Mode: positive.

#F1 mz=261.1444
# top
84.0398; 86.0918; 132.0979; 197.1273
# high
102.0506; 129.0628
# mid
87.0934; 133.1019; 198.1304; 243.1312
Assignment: The ion is C11H21N2O5+. This scan alone may not settle the call. tR 61 s.

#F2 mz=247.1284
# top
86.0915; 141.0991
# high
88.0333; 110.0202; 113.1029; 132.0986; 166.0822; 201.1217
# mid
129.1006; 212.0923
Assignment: The ion is C10H19N2O5+. This scan alone may not settle the call. tR 68 s.

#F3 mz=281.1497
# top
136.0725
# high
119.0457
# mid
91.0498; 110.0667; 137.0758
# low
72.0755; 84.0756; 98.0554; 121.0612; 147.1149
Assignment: Ion C14H21N2O4+, likely [M+H]+ of C14H20N2O4; structure open. This scan alone may not settle the call. tR 81 s.
Chance of each structure for C14H20N2O4 [M+H]+: Tyrosyl-Valine, CC(C)C(NC(=O)C(N)Cc1ccc(O)cc1)C(=O)O (0.28); not listed (0.72)
Peak assignments: 119.0457 C3H7N2O3+; 91.0498 C2H7N2O2+

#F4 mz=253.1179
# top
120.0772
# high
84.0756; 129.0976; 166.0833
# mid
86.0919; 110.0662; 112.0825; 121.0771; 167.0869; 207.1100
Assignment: Tentatively Ser-phe, NC(CO)C(=O)NC(Cc1ccccc1)C(=O)O or a related isomer (C12H16N2O4, [M+H]+). tR 82 s.
Chance of each structure for C12H16N2O4 [M+H]+: Ser-phe, NC(CO)C(=O)NC(Cc1ccccc1)C(=O)O (0.61); not listed (0.39)

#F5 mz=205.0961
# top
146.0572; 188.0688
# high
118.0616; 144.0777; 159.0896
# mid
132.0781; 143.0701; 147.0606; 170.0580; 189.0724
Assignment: Best ion formula, uncertain: C11H13N2O2+. This scan alone may not settle the call. Much of the strong signal is not assigned to this ion. tR 83 s.

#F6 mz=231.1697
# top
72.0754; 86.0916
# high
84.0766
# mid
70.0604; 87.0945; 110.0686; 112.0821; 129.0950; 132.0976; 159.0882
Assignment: Ion C11H23N2O3+, likely [M+H]+ of C11H22N2O3; structure open. Much of the strong signal is not assigned to this ion. tR 84 s.

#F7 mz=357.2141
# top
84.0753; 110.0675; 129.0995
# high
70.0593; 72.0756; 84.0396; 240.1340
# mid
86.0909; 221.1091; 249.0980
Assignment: Best ion formula, uncertain: C16H29N4O5+. This spectrum alone may not be enough to confirm it. tR 84 s.

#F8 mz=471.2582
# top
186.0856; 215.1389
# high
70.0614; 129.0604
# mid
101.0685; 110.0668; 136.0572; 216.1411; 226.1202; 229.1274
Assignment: Ion C20H35N6O7+, likely [M+H]+ of C20H34N6O7; structure open. tR 159 s.
Peak assignments: 215.1389 C10H19N2O3+

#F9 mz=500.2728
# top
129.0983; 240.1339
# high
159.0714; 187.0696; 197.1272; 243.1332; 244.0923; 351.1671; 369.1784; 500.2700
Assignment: The ion is C22H38N5O8+. Class: Polypeptides. This scan alone may not settle the call. tR 169 s.
Peak assignments: 500.2700 precursor; 351.1671 C16H23N4O5+; 244.0923 C9H14N3O5+; 243.1332 C11H19N2O4+; 240.1339 C11H18N3O3+; 187.0696 C5H9N5O3+•

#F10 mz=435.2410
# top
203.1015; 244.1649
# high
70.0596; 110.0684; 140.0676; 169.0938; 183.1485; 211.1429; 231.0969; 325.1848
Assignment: Reads as magnesium adduct ion (MgC15H38N3O8Na+). tR 176 s.

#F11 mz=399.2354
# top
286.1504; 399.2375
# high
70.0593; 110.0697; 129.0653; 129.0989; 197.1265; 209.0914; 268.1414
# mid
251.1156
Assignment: Ion C17H31N6O5+, likely [M+H]+ of C17H30N6O5; structure open. This scan alone may not settle the call. tR 182 s.
Peak assignments: 399.2375 precursor; 286.1504 C11H20N5O4+; 209.0914 C10H13N2O3+; 197.1265 C8H15N5O+•; 129.0653 C5H9N2O2+

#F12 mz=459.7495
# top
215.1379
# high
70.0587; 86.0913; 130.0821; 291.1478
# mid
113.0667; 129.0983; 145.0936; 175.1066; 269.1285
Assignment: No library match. No confident formula. tR 193 s.

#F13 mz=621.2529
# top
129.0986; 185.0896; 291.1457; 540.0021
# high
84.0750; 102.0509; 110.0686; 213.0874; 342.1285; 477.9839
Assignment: Best ion formula, uncertain: C27H37N6O11+. This scan alone may not settle the call. tR 194 s.

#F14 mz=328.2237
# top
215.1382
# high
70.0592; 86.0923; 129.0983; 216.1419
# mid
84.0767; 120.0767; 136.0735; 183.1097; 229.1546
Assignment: Tentatively Ile-Pro-Val, CCC(C)C(N)C(=O)N1CCCC1C(=O)NC(C(=O)O)C(C)C or a related isomer (C16H29N3O4, [M+H]+). tR 201 s.

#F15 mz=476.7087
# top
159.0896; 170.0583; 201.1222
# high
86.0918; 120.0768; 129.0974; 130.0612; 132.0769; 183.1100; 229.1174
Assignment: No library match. No confident formula. tR 207 s.

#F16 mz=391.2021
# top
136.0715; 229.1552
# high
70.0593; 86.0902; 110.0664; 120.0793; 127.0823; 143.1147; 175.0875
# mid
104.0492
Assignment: Ion C16H31N4O5S+, likely [M+H]+ of C16H30N4O5S; structure open. This scan alone may not settle the call. tR 208 s.
Peak assignments: 229.1552 C11H21N2O3+; 175.0875 C10H11N2O+; 136.0715 C3H10N3O3+; 104.0492 C7H6N+

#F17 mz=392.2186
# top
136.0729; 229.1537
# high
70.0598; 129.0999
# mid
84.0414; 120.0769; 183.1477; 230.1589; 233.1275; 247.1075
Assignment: Tentatively Tyr-Pro-Ile, CCC(C)C(NC(=O)C1CCCN1C(=O)C(N)Cc1ccc(O)cc1)C(=O)O or a related isomer (C20H29N3O5, [M+H]+). tR 209 s.
Chance of each structure for C20H29N3O5 [M+H]+: Tyr-Pro-Ile, CCC(C)C(NC(=O)C1CCCN1C(=O)C(N)Cc1ccc(O)cc1)C(=O)O (0.11); Tyr-Pro-Leu, CC(C)CC(NC(=O)C1CCCN1C(=O)C(N)Cc1ccc(O)cc1)C(=O)O (0.09); not listed (0.80)
Peak assignments: 247.1075 C13H15N2O3+; 233.1275 C13H17N2O2+; 229.1537 C11H21N2O3+; 120.0769 C3H10N3O2+

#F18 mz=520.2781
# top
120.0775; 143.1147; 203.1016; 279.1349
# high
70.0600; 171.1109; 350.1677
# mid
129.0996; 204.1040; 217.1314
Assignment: Best ion formula, uncertain: C25H38N5O7+. tR 213 s.
Peak assignments: 350.1677 C12H24N5O7+; 279.1349 C14H19N2O4+; 203.1016 C8H15N2O4+; 120.0775 C3H10N3O2+

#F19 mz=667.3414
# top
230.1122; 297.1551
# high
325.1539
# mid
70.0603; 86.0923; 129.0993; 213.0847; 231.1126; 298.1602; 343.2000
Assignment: Best ion formula, uncertain: C29H47N8O10+. tR 216 s.
Peak assignments: 325.1539 C19H21N2O3+

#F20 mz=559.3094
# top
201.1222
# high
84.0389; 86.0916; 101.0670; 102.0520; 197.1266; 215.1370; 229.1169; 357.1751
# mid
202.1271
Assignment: Ion C24H43N6O9+, likely [M+H]+ of C24H42N6O9; structure open. tR 217 s.
Peak assignments: 357.1751 C15H25N4O6+; 201.1222 C9H17N2O3+; 197.1266 C8H15N5O+•

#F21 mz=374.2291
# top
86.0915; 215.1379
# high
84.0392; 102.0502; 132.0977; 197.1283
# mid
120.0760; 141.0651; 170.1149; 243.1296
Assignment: The ion is C17H32N3O6+. This scan alone may not settle the call. Much of the strong signal is not assigned to this ion. tR 219 s.

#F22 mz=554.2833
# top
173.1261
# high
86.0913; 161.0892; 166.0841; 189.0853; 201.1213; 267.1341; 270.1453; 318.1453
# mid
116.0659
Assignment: Ion C25H40N5O9+, likely [M+H]+ of C25H39N5O9; structure open. tR 221 s.
Chance of each structure for C25H39N5O9 [M+H]+: CC(C)CC(NC(=O)C(N)CO)C(=O)NC(CO)C(=O)NC(C(=O)NC(Cc1ccccc1)C(=O)O)C(C)O (in silico) (0.07); CCC(C)C(NC(=O)C(N)CO)C(=O)NC(CO)C(=O)NC(C(=O)NC(Cc1ccccc1)C(=O)O)C(C)O (in silico) (0.04); not listed (0.89)
Peak assignments: 318.1453 C16H20N3O4+; 270.1453 C12H20N3O4+; 267.1341 C13H19N2O4+

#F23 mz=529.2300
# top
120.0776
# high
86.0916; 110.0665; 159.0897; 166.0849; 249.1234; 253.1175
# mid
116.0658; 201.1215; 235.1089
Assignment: Ion C26H33N4O8+, likely [M+H]+ of C26H32N4O8; structure open. tR 224 s.
Peak assignments: 253.1175 C12H17N2O4+; 249.1234 C13H17N2O3+; 235.1089 C12H15N2O3+; 166.0849 C7H10N4O+•

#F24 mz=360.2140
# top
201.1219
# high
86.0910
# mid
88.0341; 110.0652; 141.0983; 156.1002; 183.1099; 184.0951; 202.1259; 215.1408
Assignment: Best ion formula, uncertain: C16H30N3O6+. This scan alone may not settle the call. tR 225 s.

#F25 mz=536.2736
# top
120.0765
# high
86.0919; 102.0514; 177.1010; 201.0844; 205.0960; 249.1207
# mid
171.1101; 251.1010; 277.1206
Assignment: Ion C25H38N5O8+, likely [M+H]+ of C25H37N5O8; structure open. tR 229 s.
Peak assignments: 205.0960 C11H13N2O2+; 201.0844 C6H11N5O3+•; 120.0765 C3H10N3O2+

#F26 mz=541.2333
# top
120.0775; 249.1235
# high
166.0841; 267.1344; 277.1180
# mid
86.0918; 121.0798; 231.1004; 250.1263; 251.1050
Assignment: Ion C24H37N4O8S+, likely [M+H]+ of C24H36N4O8S; structure open. This scan alone may not settle the call. tR 230 s.
Chance of each structure for C24H36N4O8S [M+H]+: CSCCC(NC(=O)C(CC(C)C)NC(=O)C(Cc1ccc(O)cc1)NC(=O)C(N)CC(=O)O)C(=O)O (in silico) (0.07); CCC(C)C(NC(=O)C(Cc1ccc(O)cc1)NC(=O)C(N)CC(=O)O)C(=O)NC(CCSC)C(=O)O (in silico) (0.06); not listed (0.87)
Peak assignments: 277.1180 C14H17N2O4+; 267.1344 C13H19N2O4+; 249.1235 C13H17N2O3+; 231.1004 C14H15O3+; 120.0775 C3H10N3O2+

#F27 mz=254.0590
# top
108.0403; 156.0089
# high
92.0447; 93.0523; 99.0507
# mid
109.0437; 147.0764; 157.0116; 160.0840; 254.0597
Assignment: Ion C10H12N3O3S+, likely [M+H]+ of C10H11N3O3S; structure open. tR 231 s.

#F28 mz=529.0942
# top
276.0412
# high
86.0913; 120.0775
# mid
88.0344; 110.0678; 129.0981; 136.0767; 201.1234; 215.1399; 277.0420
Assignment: Best ion formula, uncertain: C20H22N6NaO6S2+. tR 233 s.
Peak assignments: 201.1234 C9H17N2O3+

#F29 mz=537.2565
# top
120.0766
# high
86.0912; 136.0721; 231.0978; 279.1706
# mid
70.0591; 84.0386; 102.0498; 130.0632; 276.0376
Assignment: Ion C25H37N4O9+, likely [M+H]+ of C25H36N4O9; structure open. tR 233 s.
Chance of each structure for C25H36N4O9 [M+H]+: CCC(C)C(NC(=O)C(Cc1ccccc1)NC(=O)C(CCC(=O)O)NC(=O)C(N)CCC(=O)O)C(=O)O (in silico) (0.08); CC(C)CC(NC(=O)C(Cc1ccccc1)NC(=O)C(CCC(=O)O)NC(=O)C(N)CCC(=O)O)C(=O)O (in silico) (0.07); not listed (0.85)
Peak assignments: 279.1706 C15H23N2O3+; 276.0376 C12H8N2O6+•; 231.0978 C9H15N2O5+; 136.0721 C3H10N3O3+; 120.0766 C3H10N3O2+

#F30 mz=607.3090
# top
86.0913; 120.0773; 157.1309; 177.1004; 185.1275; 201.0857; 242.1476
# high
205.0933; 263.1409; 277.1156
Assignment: Ion C28H43N6O9+, likely [M+H]+ of C28H42N6O9; structure open. tR 236 s.
Chance of each structure for C28H42N6O9 [M+H]+: CC(C)CC(NC(=O)C(C)N)C(=O)NCC(=O)NC(Cc1ccccc1)C(=O)NC(CCC(=O)O)C(=O)NC(C)C(=O)O (in silico) (0.11); not listed (0.89)
Peak assignments: 263.1409 C17H17N3+•; 242.1476 C9H18N6O2+•; 205.0933 C6H13N4O4+; 185.1275 C9H17N2O2+; 120.0773 C3H10N3O2+

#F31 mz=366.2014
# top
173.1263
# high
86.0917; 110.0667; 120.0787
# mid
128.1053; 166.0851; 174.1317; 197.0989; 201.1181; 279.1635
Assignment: Best ion formula, uncertain: C18H28N3O5+. This scan alone may not settle the call. Much of the strong signal is not assigned to this ion. tR 236 s.

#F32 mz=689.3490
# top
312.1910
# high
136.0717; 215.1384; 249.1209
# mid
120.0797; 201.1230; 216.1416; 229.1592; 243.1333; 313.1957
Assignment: Ion C33H49N6O10+, likely [M+H]+ of C33H48N6O10; structure open. This scan alone may not settle the call. tR 237 s.
Chance of each structure for C33H48N6O10 [M+H]+: CC(C)C(NC(=O)C1CCCN1C(=O)C1CCCN1C(=O)C(NC(=O)C(Cc1ccccc1)NC(=O)C(N)CCC(=O)O)C(C)O)C(=O)O (in silico) (0.17); not listed (0.83)
Peak assignments: 312.1910 C15H26N3O4+; 243.1333 C11H19N2O4+; 229.1592 C16H21O+; 215.1384 C10H19N2O3+; 201.1230 C9H17N2O3+; 136.0717 C3H10N3O3+; 120.0797 C8H10N+

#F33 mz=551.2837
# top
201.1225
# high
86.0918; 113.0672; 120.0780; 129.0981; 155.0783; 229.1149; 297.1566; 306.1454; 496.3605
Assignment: Ion C25H39N6O8+, likely [M+H]+ of C25H38N6O8; structure open. This scan alone may not settle the call. tR 238 s.
Peak assignments: 306.1454 C15H20N3O4+; 297.1566 C13H21N4O4+; 229.1149 C5H17N4O6+; 201.1225 C9H17N2O3+

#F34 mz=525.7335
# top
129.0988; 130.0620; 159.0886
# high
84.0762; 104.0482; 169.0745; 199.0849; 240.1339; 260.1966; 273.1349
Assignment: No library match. No confident formula. tR 240 s.

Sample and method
Sample origin: Homo sapiens
Instrument: maXis
Clinical group: cystic fibrosis
Material: sputum
Method: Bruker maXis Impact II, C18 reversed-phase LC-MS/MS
Extract: ethyl acetate and methanol
Data set: Longitudinal CF Sputum Samples
